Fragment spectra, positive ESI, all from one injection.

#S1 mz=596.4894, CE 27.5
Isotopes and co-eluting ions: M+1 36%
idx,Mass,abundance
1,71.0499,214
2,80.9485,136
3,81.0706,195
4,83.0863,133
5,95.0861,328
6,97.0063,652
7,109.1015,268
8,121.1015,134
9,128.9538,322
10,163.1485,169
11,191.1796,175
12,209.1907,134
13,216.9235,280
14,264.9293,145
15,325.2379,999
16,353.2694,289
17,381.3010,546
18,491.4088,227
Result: Ion formula probably C35H66NO6+. Estimated probability 0.66. RT 10.0 min.
Peak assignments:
m/z 71.0499 C4H7O+
m/z 81.0706 C6H9+
m/z 83.0863 C6H11+
m/z 95.0861 C7H11+
m/z 109.1015 C8H13+
m/z 121.1015 C9H13+
m/z 163.1485 C12H19+
m/z 191.1796 C14H23+
m/z 209.1907 C14H25O+
m/z 325.2379 C19H33O4+
m/z 353.2694 C21H37O4+
m/z 381.3010 C23H41O4+

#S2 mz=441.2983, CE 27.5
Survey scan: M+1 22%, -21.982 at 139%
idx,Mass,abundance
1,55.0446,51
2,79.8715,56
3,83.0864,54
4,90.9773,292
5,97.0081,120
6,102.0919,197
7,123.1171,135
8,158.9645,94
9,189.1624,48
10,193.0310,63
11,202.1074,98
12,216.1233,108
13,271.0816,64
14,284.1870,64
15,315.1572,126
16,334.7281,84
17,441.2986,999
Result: Ion formula C26H42NaO4+; adduct and structure open. This scan alone may not settle the call. RT 10.0 min.

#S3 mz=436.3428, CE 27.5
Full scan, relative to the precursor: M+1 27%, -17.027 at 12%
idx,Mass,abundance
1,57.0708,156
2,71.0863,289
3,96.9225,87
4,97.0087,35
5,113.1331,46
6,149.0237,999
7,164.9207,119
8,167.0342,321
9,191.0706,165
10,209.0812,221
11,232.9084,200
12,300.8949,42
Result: Tentatively Diisononyl phthalate, CC(C)CCCCCCOC(=O)c1ccccc1C(=O)OCCCCCCC(C)C or a related isomer (C26H42O4, [M+NH4]+). Class: Benzene and substituted derivatives. Estimated probability 0.68. RT 10.0 min.
Peak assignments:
m/z 57.0708 C4H9+
m/z 71.0863 C5H11+
m/z 113.1331 C8H17+
m/z 149.0237 C8H5O3+
m/z 167.0342 C8H7O4+
m/z 191.0706 C11H11O3+
m/z 209.0812 C11H13O4+
Candidates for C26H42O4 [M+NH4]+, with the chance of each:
0.27 Diisononyl phthalate, CC(C)CCCCCCOC(=O)c1ccccc1C(=O)OCCCCCCC(C)C
0.03 3-O-pentadecyl 1-O-propyl benzene-1,3-dicarboxylate, CCCCCCCCCCCCCCCOC(=O)c1cccc(C(=O)OCCC)c1
0.03 Dinonyl phthalate, CCCCCCCCCOC(=O)c1ccccc1C(=O)OCCCCCCCCC
0.03 Octyl decyl phthalate, CCCCCCCCCCOC(=O)c1ccccc1C(=O)OCCCCCCCC
0.64 something else

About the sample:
Source: Homo sapiens
Acquired on: Thermo Q Exactive Orbitrap
Preparation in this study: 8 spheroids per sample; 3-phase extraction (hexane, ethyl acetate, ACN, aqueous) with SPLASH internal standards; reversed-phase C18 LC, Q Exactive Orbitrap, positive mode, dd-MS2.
Sample metadata: treatment: adipogenic differentiation cocktail; strain: TERT-hWA; time: day 12; method: hexane phase; reversed phase C18; positive mode; material: Adipocyte spheroids; extract: hexane phase
Title: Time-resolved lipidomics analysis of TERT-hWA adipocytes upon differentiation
